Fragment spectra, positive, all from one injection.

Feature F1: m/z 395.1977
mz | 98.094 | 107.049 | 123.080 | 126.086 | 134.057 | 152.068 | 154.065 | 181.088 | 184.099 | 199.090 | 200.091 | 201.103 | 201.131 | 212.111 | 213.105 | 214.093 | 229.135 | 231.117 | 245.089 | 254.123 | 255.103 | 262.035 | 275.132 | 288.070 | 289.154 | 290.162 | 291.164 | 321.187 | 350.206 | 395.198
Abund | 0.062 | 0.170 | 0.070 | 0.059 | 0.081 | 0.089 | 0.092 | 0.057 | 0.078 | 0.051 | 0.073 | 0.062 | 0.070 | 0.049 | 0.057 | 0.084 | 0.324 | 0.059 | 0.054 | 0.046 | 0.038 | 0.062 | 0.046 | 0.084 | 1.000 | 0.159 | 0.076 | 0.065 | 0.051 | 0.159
ion | - | C7H7O+ | C8H11O+ | - | - | - | C11H8N+ | - | - | - | C9H14NO4+ | C12H13N2O+ | - | - | - | - | C14H17N2O+ | C18H15+ | - | - | - | - | - | - | C16H21N2O3+ | C16H22N2O3+• | - | C22H25O2+ loss of CH2N2O2 | - | C23H27N2O4+ (precursor)
Best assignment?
Ion formula probably C23H27N2O4+. (p = 0.67). tR 3.3 min.

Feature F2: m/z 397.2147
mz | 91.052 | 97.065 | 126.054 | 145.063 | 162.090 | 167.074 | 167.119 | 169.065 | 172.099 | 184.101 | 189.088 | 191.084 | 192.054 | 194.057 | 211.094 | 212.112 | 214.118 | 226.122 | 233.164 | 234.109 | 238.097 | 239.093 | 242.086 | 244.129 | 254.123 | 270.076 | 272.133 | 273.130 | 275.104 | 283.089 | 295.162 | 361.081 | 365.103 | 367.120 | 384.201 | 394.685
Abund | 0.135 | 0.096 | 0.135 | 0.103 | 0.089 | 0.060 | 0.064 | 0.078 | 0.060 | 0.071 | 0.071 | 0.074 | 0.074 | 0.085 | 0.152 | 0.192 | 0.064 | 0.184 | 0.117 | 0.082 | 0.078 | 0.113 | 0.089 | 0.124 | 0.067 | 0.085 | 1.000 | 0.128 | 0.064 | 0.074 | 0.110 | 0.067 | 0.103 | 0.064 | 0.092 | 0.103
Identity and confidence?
Ion formula probably C23H29N2O4+. A better scan would help confirm this. Much of the strong signal is not assigned to this ion. tR 3.0 min.

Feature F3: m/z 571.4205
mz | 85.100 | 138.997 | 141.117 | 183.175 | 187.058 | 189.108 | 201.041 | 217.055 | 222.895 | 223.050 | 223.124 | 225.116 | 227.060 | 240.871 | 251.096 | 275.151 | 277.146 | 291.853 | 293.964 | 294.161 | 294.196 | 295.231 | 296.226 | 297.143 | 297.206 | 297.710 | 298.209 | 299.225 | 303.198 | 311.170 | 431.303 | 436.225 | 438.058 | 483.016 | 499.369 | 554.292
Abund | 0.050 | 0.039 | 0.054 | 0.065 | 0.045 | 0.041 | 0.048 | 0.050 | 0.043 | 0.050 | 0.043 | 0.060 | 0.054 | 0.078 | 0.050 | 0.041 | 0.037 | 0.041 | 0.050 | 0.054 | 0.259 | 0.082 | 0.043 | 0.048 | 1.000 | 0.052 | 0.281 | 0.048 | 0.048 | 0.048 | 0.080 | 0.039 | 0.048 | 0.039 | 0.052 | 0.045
ion | - | - | - | C12H23O+ | C6H12NaO5+ | - | - | - | - | - | - | - | - | - | - | - | - | - | - | - | - | - | - | - | - | - | - | - | - | C13H27O8+ | C23H43O7+ | - | - | - | - | -
What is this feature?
Ion formula C30H60NaO8+; adduct and structure open. A better scan would help confirm this. (p = 0.96). tR 4.7 min.

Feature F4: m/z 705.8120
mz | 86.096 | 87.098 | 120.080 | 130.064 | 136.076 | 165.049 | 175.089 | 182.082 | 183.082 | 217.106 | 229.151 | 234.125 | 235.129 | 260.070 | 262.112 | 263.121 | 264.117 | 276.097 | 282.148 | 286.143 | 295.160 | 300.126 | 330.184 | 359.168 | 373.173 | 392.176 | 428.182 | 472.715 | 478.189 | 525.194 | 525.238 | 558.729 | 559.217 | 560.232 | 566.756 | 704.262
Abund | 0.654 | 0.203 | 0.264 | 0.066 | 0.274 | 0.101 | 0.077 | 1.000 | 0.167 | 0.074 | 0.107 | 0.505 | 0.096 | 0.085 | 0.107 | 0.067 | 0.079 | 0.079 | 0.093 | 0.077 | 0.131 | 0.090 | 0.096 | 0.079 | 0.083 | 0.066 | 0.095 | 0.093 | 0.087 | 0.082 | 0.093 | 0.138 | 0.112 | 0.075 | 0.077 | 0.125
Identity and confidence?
Small ions: 136.076 C8H10NO+, 120.080 C8H10N+, 86.096 C5H12N+. Formula: undetermined. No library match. tR 2.6 min.

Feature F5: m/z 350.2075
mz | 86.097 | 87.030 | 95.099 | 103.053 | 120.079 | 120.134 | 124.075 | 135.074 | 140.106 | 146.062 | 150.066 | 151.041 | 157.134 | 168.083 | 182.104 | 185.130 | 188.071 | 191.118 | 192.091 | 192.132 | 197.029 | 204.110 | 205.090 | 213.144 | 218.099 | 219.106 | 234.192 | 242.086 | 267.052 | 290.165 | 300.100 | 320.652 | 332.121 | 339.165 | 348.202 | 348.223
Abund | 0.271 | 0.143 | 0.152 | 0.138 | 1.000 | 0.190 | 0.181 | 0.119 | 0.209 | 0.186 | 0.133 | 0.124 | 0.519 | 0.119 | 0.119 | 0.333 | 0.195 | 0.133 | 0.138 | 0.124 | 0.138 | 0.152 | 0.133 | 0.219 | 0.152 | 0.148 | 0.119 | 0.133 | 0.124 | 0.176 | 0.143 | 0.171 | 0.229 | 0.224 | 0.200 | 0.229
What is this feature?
Ion formula probably C18H28N3O4+. A better scan would help confirm this. tR 2.6 min.

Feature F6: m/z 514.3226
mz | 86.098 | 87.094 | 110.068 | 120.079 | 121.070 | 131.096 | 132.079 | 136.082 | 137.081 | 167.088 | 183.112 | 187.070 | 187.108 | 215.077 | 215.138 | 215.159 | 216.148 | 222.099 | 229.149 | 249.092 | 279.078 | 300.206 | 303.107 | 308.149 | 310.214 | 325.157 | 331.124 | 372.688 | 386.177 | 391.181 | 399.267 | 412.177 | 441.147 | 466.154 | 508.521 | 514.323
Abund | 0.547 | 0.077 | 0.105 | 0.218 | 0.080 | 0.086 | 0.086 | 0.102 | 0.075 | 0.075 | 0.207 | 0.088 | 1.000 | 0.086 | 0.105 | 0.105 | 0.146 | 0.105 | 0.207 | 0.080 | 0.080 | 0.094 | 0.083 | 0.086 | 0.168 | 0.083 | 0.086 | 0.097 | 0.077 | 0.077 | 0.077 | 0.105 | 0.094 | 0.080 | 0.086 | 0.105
ion | - | - | - | - | - | - | - | - | C5H13O4+ | - | - | - | C8H15N2O3+ | C7H11N4O4+ | C10H19N2O3+ | - | C13H18N3+ | C9H12N5O2+ | - | C17H13O2+ | C16H11N2O3+ | - | - | C16H22NO5+ | C16H28N3O3+ | - | C12H19N4O7+ | - | - | - | - | - | - | - | - | C24H44N5O7+ (precursor)
Which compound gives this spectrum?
Likely formula C24H43N5O7 ([M+H]+, ion C24H44N5O7+). A better scan would help confirm this. (p = 0.74). tR 2.6 min.

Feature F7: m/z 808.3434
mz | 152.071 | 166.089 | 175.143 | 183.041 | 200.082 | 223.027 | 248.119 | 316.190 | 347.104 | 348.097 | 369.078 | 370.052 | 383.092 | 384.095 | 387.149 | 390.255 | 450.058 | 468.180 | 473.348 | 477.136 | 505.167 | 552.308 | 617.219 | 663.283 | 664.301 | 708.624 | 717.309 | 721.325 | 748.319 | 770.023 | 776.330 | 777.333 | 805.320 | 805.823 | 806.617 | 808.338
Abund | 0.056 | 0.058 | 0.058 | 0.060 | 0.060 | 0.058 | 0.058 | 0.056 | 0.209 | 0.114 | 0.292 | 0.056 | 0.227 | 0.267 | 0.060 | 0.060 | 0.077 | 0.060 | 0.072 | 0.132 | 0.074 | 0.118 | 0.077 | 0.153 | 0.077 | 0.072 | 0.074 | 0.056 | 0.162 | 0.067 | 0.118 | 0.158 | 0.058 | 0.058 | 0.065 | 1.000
ion | C8H10NO2+ | - | - | - | C11H10N3O+ | - | C16H14N3+ | - | - | - | - | - | - | - | - | - | - | - | - | - | - | - | C36H34NaO8+ | - | - | - | - | - | C41H47N3NaO9+ loss of C2H4O2 | - | - | - | - | - | - | C43H51N3NaO11+ (precursor)
What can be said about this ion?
[M+Na]+ of C43H51N3O11; best candidate, uncertain: Rifaximin, COC1C=COC2(C)Oc3c(C)c(O)c4c(O)c(c5c(nc6cc(C)ccn65)c4c3C2=O)NC(=O)C(C)=CC=CC(C)C(O)C(C)C(O)C(C)C(OC(C)=O)C1C. Class: Macrolactams. (p = 0.58). tR 3.9 min.
Chance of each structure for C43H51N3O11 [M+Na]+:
Rifaximin, COC1C=COC2(C)Oc3c(C)c(O)c4c(O)c(c5c(nc6cc(C)ccn65)c4c3C2=O)NC(=O)C(C)=CC=CC(C)C(O)C(C)C(O)C(C)C(OC(C)=O)C1C (0.58)
COC(=O)C1C(C)C(OC)C=COC2(C)Oc3c(C)c(O)c4c(O)c(c5c(nc6cc(C)ccn65)c4c3C2=O)NC(=O)C(C)=CC=CC(C)C(O)C(C)C(O)C1C (0.06)
COC1C=COC2(C)Oc3c(C)c(O)c4c(O)c(c5c(nc6cc(C)ccn65)c4c3C2=O)NC(=O)C(C)=CC=CC(C)C(O)C(C)C(O)CC(C)(OC(C)=O)C1C (0.04)
something else (0.32)

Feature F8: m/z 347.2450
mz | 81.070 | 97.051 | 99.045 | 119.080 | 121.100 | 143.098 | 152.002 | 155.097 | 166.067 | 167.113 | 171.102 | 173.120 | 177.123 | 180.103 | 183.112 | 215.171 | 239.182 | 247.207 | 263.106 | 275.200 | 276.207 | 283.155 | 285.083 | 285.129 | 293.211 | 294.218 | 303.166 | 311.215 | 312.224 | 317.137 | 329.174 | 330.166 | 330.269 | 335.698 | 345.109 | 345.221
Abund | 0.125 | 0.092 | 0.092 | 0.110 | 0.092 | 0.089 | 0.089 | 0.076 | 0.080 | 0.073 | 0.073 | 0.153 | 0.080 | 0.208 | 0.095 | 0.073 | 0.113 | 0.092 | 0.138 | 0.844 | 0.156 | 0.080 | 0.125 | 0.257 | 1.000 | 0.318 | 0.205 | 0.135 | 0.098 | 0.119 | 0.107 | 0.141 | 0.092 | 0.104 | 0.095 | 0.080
ion | C6H9+ | - | C5H7O2+ | - | - | - | - | - | - | - | C9H15O3+ | - | - | - | - | - | - | C17H27O+ | - | C18H27O2+ loss of H8O4 | C18H28O2+• | - | - | - | C18H29O3+ loss of 3 H2O | C18H30O3+• | - | - | - | - | - | - | - | - | - | -
Which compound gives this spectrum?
Likely formula C18H34O6 ([M+H]+, ion C18H35O6+). A better scan would help confirm this. (p = 0.83). tR 3.1 min.
Chance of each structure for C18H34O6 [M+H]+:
Phloionic acid, O=C(O)CCCCCCCC(O)C(O)CCCCCCCC(=O)O (0.35)
something else (0.65)

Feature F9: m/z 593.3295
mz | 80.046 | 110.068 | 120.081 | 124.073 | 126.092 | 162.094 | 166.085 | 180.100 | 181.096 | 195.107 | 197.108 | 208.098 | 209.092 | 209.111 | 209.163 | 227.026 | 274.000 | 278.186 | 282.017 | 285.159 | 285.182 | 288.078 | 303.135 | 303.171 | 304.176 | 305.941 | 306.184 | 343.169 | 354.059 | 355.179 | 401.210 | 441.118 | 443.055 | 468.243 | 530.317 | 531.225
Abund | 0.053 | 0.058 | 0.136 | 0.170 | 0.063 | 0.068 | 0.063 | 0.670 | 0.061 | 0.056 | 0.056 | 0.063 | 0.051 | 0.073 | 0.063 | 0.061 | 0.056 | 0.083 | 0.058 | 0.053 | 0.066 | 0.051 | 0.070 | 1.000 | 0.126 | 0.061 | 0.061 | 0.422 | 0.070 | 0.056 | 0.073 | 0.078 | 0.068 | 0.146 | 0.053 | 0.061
ion | - | - | C8H10N+ | - | C7H12NO+ | - | - | - | C9H13N2O2+ | - | C13H13N2+ | C11H14NO3+ | C10H13N2O3+ | - | - | - | - | C15H24N3O2+ | - | C17H21N2O2+ | C14H25N2O4+ | - | C16H19N2O4+ | C17H23N2O3+ | - | - | C21H24NO+ | C24H23O2+ | - | - | - | - | - | C30H32N2O3+• | - | -
Which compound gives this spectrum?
Ion formula probably C33H45N4O6+. A better scan would help confirm this. (p = 0.57). tR 3.5 min.
Chance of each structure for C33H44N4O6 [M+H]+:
Urobilinogen, CCC1=C(C)C(Cc2[nH]c(Cc3[nH]c(CC4NC(=O)C(C)=C4CC)c(C)c3CCC(=O)O)c(CCC(=O)O)c2C)NC1=O (0.29)
CCC1=C(C)C(Cc2[nH]c(Cc3[nH]c(CC4NC(=O)C(CC)=C4C)c(C)c3CCC(=O)O)c(CCC(=O)O)c2C)NC1=O (0.03)
something else (0.68)

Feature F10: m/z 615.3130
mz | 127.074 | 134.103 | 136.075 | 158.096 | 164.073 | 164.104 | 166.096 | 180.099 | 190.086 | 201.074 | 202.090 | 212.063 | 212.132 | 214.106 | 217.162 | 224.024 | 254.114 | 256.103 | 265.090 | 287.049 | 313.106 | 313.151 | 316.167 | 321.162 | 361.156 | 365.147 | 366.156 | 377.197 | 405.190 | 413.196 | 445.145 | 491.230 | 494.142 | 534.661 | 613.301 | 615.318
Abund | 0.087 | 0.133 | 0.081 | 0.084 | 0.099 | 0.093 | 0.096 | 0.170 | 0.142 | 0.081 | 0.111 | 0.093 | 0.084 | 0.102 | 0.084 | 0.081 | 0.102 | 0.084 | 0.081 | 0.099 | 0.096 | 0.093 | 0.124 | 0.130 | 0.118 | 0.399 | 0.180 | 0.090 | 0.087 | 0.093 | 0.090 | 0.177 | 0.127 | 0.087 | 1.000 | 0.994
ion | - | - | C8H10NO+ | C11H12N+ | - | - | C6H13N3NaO+ | - | C11H12NO2+ | - | - | - | - | - | - | - | - | - | C9H14N4NaO4+ | - | - | - | - | - | - | - | C22H21N3NaO+ | - | - | - | - | - | - | - | - | C33H44N4NaO6+ (precursor)
Annotation?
Ion formula probably C33H44N4NaO6+. This ion alone may not settle the call. (p = 0.70). tR 2.9 min.

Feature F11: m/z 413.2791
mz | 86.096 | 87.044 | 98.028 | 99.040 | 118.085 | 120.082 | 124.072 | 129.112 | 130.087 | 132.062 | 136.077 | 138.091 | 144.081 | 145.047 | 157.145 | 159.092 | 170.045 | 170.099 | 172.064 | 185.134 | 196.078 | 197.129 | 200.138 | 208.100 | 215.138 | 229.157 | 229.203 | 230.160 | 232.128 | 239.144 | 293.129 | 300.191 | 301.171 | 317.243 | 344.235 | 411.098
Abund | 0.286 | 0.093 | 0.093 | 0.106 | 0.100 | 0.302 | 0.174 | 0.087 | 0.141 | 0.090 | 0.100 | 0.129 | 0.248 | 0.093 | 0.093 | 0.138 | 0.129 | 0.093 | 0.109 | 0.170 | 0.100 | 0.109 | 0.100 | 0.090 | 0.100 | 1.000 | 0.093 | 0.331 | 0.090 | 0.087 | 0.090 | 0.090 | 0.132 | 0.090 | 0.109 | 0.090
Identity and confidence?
Ion formula probably C20H37N4O5+. A better scan would help confirm this. tR 2.6 min.

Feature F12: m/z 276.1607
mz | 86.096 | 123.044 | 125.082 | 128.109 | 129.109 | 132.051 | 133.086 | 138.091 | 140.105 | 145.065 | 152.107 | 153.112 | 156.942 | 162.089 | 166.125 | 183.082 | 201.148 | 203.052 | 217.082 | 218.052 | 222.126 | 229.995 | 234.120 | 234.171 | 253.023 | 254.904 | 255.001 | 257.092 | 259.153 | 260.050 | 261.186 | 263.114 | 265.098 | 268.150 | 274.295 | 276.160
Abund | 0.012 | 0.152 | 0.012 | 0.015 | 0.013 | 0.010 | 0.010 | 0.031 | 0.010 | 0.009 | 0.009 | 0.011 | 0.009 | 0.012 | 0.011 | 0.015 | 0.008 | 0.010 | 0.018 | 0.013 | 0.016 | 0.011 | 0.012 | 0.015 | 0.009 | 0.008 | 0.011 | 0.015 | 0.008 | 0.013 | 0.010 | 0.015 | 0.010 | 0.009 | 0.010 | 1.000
ion | C5H12N+ | C7H7O2+ | - | - | - | - | - | C8H12NO+ | - | C10H9O+ | C9H14NO+ | - | - | - | - | - | - | - | - | - | C13H18O3+• | - | - | - | - | - | - | - | - | - | - | - | - | - | - | C16H22NO3+ (precursor)
Annotation?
Likely formula C16H21NO3 ([M+H]+, ion C16H22NO3+). (p = 0.81). tR 2.9 min.

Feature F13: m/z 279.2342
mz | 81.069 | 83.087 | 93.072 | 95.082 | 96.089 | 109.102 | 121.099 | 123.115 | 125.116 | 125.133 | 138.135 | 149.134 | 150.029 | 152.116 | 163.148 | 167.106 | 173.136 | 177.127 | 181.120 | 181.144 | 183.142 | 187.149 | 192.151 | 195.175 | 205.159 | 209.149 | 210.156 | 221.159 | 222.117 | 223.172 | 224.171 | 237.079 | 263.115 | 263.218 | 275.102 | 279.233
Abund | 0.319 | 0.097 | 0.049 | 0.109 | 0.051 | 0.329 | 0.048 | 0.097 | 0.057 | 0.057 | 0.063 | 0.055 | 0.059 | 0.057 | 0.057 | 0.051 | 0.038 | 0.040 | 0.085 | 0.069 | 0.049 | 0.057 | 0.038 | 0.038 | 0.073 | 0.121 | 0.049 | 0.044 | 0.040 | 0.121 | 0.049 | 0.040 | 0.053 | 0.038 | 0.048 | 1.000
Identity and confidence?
Ion formula C18H31O2+; adduct and structure open. A better scan would help confirm this. tR 6.0 min.

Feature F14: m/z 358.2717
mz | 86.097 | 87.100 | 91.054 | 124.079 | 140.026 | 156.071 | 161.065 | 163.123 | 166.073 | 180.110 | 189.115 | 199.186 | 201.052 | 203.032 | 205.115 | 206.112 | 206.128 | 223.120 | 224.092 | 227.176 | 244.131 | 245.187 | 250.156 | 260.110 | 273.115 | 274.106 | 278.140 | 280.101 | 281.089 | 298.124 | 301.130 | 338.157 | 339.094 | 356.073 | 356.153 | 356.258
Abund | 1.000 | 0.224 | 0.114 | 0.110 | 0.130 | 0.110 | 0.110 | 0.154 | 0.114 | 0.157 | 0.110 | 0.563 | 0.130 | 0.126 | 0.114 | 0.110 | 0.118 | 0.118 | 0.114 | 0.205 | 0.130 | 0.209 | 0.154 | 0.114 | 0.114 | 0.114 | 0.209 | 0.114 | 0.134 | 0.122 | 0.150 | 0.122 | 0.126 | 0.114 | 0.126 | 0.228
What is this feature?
Ion formula probably C18H36N3O4+. A better scan would help confirm this. Much of the strong signal is not assigned to this ion. tR 2.6 min.
